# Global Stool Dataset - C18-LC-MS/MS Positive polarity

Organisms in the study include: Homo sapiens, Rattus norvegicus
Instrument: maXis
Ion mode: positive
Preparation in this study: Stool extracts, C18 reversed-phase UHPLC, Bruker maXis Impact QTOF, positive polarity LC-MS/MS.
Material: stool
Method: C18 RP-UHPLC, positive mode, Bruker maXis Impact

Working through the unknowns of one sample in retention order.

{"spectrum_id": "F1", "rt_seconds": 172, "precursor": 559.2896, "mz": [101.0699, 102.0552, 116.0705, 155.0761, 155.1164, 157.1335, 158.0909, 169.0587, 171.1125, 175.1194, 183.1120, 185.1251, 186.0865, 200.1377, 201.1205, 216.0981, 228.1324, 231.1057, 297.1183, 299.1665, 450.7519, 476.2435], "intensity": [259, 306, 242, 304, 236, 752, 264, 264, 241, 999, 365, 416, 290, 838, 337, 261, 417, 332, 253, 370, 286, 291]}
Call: By mass alone: 157.1335 C8H17N2O+, 116.0705 C5H10NO2+, 102.0552 C4H8NO2+, 101.0699 C4H9N2O+. Formula: undetermined. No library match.

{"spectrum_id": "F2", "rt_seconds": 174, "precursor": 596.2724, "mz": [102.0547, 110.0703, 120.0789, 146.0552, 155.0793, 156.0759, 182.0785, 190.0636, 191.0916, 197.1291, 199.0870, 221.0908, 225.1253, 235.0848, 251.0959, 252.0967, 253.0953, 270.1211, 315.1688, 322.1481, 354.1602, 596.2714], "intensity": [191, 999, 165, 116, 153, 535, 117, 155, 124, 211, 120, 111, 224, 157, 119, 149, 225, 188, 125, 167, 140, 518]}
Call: By mass alone: 156.0759 C6H10N3O2+, 110.0703 C5H8N3+, 102.0547 C4H8NO2+. Formula: undetermined. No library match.

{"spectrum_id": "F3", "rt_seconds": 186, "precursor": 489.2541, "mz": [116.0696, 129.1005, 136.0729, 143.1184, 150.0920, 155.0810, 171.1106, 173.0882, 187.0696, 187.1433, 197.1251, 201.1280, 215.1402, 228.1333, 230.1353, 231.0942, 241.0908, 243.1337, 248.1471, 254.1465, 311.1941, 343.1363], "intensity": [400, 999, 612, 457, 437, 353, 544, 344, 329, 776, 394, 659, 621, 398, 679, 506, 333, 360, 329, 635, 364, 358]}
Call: By mass alone: 116.0696 C5H10NO2+. Formula: undetermined. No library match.

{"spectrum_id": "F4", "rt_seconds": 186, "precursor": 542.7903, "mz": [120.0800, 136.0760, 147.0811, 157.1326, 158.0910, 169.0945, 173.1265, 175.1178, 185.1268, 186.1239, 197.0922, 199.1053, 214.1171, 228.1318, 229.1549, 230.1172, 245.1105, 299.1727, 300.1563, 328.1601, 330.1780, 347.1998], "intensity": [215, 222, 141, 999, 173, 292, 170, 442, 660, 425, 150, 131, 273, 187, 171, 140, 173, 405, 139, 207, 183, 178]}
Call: By mass alone: 158.0910 C6H12N3O2+, 136.0760 C8H10NO+, 120.0800 C8H10N+. Formula: undetermined. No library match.

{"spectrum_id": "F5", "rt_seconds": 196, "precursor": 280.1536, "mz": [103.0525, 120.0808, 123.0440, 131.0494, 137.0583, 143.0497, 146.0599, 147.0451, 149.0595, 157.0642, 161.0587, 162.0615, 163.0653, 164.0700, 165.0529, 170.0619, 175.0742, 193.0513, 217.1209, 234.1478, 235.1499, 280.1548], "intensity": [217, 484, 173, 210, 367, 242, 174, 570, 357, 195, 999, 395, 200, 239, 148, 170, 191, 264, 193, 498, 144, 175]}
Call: Ion formula probably C15H22NO4+. This scan alone may not settle the call. Confidence 0.81.
Annotated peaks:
- m/z 120.0808 C8H10N+
- m/z 123.0440 C7H7O2+
- m/z 131.0494 C9H7O+
- m/z 137.0583 C8H9O2+
- m/z 146.0599 C9H8NO+
- m/z 149.0595 C9H9O2+
- m/z 161.0587 C10H9O2+
- m/z 164.0700 C9H10NO2+
- m/z 175.0742 C11H11O2+
- m/z 217.1209 C14H17O2+ (loss of CH5NO2)
- m/z 234.1478 C14H20NO2+ (loss of CH2O2)
- m/z 280.1548 C15H22NO4+ precursor

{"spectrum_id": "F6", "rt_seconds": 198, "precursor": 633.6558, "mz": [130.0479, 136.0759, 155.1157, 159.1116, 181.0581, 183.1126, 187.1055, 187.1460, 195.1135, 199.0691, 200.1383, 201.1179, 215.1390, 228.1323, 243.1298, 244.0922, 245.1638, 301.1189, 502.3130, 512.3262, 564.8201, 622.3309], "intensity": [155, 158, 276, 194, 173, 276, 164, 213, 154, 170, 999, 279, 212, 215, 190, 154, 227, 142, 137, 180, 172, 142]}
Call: By mass alone: 136.0759 C8H10NO+. Formula: undetermined. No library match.

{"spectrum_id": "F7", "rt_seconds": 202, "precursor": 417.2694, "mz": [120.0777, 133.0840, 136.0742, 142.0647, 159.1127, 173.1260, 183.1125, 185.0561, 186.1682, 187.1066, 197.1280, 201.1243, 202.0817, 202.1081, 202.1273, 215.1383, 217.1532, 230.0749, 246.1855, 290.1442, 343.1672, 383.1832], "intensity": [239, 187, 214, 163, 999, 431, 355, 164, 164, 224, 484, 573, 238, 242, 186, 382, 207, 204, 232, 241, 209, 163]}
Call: By mass alone: 142.0647 C10H8N+. Formula: undetermined. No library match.

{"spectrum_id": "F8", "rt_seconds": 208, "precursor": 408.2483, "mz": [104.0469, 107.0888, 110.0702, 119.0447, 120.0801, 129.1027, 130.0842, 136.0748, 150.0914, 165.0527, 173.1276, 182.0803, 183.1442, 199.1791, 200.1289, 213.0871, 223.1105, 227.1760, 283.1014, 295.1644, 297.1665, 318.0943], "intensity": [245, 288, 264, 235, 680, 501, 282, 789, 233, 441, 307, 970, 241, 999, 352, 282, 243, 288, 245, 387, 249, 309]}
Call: By mass alone: 150.0914 C9H12NO+, 129.1027 C6H13N2O+, 120.0801 C8H10N+, 110.0702 C5H8N3+. Tentative formulas, best first: C21H34N3O5+ 0.29. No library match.
